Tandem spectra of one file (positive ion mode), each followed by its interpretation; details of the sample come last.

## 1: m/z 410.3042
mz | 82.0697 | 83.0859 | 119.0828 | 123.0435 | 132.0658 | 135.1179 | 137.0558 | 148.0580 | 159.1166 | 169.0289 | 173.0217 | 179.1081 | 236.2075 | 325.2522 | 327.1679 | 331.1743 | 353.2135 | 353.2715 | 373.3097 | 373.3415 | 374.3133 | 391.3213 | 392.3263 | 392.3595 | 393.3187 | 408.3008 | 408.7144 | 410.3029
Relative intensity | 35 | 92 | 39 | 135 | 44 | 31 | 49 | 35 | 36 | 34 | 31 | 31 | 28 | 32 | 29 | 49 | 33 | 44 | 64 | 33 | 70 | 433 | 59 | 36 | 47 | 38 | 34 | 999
Composition C25H41NNaO2+; not identified further. Another ion of the same compound would help confirm this. Retention time: 470 s.

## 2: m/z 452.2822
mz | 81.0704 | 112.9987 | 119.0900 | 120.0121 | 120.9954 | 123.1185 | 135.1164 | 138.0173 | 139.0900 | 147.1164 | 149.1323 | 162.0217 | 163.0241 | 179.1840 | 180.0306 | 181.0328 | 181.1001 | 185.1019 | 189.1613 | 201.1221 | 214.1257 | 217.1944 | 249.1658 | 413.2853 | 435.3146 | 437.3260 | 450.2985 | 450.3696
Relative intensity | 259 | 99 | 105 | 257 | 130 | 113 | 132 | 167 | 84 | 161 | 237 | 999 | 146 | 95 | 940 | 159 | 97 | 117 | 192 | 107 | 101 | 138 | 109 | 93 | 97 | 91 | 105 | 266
ion | C6H9+ | - | C6H15S+ | C3H6NO2S+ | C3H5O3S+ | - | C10H15+ | - | - | C11H15+ | C11H17+ | C5H8NO3S+ | - | - | C8H6NO4+ | - | C14H13+ | - | - | - | C11H20NOS+ | C16H25+ | C16H25S+ | - | - | - | - | -
Tentative composition C25H42NO4S+. A better scan would help confirm this. Retention time: 471 s.
Possible structures for C25H41NO4S [M+H]+ (probability): CC(=O)NC(CS(=O)CC=C(C)CCC=C(C)CCC=C(C)CCC=C(C)C)C(=O)O: 0.20; other: 0.80

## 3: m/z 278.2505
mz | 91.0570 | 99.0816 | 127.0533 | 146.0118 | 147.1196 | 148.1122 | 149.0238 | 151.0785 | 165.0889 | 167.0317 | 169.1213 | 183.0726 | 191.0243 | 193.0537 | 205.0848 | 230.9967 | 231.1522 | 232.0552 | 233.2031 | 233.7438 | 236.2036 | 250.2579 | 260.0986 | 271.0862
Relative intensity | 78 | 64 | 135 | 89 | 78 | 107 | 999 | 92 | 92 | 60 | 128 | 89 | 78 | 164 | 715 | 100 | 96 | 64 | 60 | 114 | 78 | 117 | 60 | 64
Tentative composition C18H32NO+. Another ion of the same compound would help confirm this. Much of the strong signal is not assigned to this ion. Retention time: 472 s.

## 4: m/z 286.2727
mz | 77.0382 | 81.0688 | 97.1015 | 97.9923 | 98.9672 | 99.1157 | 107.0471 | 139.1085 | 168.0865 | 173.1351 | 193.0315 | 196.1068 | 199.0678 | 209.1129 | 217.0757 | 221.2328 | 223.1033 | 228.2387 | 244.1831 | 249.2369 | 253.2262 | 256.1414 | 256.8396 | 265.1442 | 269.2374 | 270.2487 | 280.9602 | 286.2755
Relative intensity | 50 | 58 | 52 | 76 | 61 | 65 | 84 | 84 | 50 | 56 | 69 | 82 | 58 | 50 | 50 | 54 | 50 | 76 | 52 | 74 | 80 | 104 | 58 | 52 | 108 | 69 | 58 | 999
Tentative composition C17H36NO2+. A better scan would help confirm this. Retention time: 474 s.

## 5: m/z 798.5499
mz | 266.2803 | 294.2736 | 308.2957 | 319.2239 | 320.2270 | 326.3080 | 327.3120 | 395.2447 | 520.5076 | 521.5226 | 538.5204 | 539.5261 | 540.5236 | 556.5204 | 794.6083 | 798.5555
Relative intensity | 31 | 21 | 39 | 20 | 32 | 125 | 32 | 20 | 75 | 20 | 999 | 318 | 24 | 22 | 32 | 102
ion | - | - | - | - | - | C20H40NO2+ | - | - | C34H66NO2+ | - | C34H68NO3+ | - | - | - | - | C40H81NO12P+ (precursor)
A weak lead: PI-Cer 34:0;O3, C40H80NO12P, [M+H]+. Retention time: 480 s.

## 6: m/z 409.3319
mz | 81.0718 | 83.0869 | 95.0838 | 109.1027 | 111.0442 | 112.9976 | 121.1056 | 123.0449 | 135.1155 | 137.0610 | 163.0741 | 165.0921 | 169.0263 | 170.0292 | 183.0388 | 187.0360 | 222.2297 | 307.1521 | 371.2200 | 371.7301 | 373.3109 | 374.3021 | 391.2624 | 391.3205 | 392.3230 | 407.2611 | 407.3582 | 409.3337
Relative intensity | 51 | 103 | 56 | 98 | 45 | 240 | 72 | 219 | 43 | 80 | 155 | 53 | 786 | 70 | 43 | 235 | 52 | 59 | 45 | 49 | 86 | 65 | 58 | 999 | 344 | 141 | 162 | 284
Tentative composition C25H45O4+. Much of the strong signal is not assigned to this ion. Retention time: 481 s.

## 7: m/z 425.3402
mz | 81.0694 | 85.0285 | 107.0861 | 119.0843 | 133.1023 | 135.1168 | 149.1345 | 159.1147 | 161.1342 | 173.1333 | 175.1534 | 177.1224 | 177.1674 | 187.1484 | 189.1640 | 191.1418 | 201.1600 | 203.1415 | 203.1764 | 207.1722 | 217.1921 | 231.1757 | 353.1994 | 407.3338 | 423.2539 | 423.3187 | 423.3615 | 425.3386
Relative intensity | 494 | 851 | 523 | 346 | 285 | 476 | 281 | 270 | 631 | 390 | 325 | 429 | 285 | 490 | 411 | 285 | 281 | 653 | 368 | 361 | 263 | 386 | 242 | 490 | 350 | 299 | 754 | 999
Tentative composition C29H45O2+. Retention time: 482 s.

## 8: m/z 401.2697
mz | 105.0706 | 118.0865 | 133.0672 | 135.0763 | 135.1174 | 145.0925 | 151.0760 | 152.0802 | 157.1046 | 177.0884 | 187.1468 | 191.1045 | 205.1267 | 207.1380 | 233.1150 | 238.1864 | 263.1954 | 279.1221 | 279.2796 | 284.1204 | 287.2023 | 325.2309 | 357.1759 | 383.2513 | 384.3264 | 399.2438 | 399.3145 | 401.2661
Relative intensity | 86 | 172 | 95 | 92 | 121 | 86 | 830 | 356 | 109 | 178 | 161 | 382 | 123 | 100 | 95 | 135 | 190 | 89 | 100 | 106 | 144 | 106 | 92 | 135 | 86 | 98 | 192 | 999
Tentative composition C25H37O4+. Retention time: 483 s.

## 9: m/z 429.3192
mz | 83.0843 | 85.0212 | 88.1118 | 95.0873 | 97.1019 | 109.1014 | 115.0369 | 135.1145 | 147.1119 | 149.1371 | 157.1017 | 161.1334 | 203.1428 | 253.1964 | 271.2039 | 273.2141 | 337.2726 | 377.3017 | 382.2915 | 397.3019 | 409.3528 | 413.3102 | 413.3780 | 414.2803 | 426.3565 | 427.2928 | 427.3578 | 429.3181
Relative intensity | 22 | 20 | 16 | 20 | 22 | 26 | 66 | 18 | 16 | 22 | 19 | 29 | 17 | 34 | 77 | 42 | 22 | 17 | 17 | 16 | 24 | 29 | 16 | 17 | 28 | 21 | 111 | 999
Low-mass fragments fit 161.1334 C12H17+, 157.1017 C12H13+, 147.1119 C6H15N2O2+, 109.1014 C8H13+, 97.1019 C7H13+, 88.1118 C5H14N+. Formula: undetermined. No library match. Retention time: 484 s.

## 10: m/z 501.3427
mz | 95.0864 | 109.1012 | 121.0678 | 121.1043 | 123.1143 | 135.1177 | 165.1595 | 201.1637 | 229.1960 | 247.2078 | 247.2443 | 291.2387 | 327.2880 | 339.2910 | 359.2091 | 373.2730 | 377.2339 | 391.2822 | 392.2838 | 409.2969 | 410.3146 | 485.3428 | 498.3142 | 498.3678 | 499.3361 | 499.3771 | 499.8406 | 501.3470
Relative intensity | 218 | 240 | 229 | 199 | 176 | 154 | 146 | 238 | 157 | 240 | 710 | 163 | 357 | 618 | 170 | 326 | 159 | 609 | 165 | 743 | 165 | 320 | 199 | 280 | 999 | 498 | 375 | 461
Neutral losses: C6H10O5 to 339.2910. Low-mass fragments fit 135.1177 C10H15+, 109.1012 C8H13+, 95.0864 C7H11+. Formula: undetermined. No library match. Retention time: 485 s.

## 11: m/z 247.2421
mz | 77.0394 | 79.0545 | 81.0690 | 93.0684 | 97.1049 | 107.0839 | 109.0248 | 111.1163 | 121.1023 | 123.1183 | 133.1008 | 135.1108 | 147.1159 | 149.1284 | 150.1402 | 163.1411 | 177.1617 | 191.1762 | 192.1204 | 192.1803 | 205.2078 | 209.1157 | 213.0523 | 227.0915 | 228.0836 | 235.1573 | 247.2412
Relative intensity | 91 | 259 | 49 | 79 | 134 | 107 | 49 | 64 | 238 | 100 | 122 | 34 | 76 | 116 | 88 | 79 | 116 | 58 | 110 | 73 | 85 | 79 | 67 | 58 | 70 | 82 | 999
Composition C18H31+; not identified further. Retention time: 493 s.

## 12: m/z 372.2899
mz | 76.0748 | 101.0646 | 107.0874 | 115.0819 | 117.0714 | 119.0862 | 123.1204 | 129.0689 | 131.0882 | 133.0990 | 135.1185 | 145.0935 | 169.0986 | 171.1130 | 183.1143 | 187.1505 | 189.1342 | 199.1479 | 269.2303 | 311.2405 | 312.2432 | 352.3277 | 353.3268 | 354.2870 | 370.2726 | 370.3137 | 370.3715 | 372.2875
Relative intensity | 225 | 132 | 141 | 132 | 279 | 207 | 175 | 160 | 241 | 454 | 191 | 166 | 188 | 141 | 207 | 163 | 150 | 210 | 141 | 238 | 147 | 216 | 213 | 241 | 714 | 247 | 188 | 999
Tentative composition C24H38NO2+. Much of the strong signal is not assigned to this ion. Retention time: 496 s.

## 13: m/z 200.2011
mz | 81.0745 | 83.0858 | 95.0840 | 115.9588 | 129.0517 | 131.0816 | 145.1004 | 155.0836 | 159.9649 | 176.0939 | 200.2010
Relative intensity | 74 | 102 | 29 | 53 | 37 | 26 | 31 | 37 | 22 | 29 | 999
Composition C12H26NO+; not identified further. Retention time: 499 s.

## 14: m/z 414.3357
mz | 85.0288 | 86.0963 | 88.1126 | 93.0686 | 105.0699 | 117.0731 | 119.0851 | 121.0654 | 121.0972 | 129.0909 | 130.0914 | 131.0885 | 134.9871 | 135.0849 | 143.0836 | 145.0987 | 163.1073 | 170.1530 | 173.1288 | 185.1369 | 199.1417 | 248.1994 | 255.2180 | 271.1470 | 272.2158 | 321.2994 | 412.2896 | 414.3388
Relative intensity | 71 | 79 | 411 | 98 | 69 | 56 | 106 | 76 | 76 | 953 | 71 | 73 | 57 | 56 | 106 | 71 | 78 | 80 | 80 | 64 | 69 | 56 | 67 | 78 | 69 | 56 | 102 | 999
ion | C4H5O2+ | C5H12N+ | C5H14N+ | - | C8H9+ | - | C9H11+ | C8H9O+ | - | C7H13O2+ | - | - | - | - | - | - | - | C10H20NO+ | - | - | - | C16H26NO+ | - | - | - | - | - | C27H44NO2+ (precursor)
Tentative composition C27H44NO2+. A better scan would help confirm this. Retention time: 500 s.
Possible structures for C27H43NO2 [M+H]+ (probability): Rubijervine, CC1CCC2C(C)C3C(CC4C5CC=C6CC(O)CCC6(C)C5CC(O)C43C)N2C1: 0.23; Ebeiedinone, CC1CCC2C(C)C3CCC4C(CC5C4CC(=O)C4CC(O)CCC45C)C3CN2C1: 0.08; Solasodine, CC1CCC2(NC1)OC1CC3C4CC=C5CC(O)CCC5(C)C4CCC3(C)C1C2C: 0.06; Isorubijervine, CC1CCC2C(C)C3C(CC4C5CC=C6CC(O)CCC6(C)C5CCC43CO)N2C1: 0.03; other: 0.60

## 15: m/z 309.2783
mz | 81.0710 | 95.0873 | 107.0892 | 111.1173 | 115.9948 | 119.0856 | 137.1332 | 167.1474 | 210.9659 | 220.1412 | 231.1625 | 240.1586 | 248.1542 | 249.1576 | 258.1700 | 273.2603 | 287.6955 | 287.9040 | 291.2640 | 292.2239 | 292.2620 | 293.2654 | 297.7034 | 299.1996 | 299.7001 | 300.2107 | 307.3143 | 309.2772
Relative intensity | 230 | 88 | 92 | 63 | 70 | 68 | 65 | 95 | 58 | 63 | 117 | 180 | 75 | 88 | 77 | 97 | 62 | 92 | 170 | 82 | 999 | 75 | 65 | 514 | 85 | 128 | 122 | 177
Tentative composition C20H37O2+. Much of the strong signal is not assigned to this ion. Retention time: 503 s.

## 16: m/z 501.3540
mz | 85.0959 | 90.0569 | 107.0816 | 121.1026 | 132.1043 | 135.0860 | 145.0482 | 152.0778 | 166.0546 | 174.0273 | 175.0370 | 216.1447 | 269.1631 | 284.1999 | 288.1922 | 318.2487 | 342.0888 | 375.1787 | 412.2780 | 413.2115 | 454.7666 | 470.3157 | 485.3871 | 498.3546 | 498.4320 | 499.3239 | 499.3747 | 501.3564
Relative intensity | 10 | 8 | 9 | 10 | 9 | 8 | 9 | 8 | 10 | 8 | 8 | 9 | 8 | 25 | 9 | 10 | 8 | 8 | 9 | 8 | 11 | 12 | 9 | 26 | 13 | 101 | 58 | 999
Low-mass fragments fit 121.1026 C9H13+. Formula: undetermined. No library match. Retention time: 506 s.

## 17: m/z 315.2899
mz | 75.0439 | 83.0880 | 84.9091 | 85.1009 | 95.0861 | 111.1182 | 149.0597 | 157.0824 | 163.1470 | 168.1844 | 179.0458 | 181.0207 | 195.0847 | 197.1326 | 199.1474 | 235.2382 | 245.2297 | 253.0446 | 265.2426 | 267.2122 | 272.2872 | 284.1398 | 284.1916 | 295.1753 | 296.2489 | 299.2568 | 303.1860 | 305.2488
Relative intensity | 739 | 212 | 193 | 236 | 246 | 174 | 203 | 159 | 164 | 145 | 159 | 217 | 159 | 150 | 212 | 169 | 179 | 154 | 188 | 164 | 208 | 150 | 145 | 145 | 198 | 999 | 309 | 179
Tentative composition C19H39O3+. Much of the strong signal is not assigned to this ion. Retention time: 509 s.

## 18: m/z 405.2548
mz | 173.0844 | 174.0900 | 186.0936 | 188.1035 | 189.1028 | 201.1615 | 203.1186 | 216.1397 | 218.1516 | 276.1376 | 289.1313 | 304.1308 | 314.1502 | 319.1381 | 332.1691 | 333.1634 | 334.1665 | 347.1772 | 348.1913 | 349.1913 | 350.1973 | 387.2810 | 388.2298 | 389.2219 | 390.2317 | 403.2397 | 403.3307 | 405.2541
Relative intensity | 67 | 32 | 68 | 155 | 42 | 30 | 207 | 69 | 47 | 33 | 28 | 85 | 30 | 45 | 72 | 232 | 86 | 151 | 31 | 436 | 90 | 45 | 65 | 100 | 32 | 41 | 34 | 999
ion | C11H11NO+• | - | - | - | C11H13N2O+ | C10H21N2O2+ | C12H15N2O+ | C14H18NO+ | - | C19H18NO+ | - | - | - | - | - | - | - | C22H23N2O2+ | - | C22H25N2O2+ | - | - | C26H30NO2+ | C25H29N2O2+ | - | - | - | C26H33N2O2+ (precursor)
Tentative composition C26H33N2O2+. Retention time: 511 s.
Possible structures for C26H32N2O2 [M+H]+ (probability): CCOc1ccc2c(c1)C(C)=CC(C)(C)N2c1cc(O)cc2c1NC(C)(C)C=C2C: 0.16; other: 0.84

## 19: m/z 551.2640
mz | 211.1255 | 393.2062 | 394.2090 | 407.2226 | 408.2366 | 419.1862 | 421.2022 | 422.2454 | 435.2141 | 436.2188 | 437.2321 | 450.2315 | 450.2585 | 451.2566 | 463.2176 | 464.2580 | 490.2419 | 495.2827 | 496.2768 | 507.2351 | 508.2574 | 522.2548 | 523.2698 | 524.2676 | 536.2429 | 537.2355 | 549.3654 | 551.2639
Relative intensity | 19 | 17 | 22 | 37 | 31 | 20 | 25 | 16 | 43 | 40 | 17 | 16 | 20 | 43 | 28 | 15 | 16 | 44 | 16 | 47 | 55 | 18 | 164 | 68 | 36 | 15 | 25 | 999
Neutral losses: CO to 523.2698, HNCO to 508.2574. Formula: undetermined. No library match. Retention time: 514 s.

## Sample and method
Species: Mus musculus
MS platform: maXis
Study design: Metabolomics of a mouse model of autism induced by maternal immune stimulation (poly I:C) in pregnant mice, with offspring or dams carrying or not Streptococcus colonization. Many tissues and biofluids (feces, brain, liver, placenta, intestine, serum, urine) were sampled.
Material: cecum
Treatment: saline, Streptococcus
Project: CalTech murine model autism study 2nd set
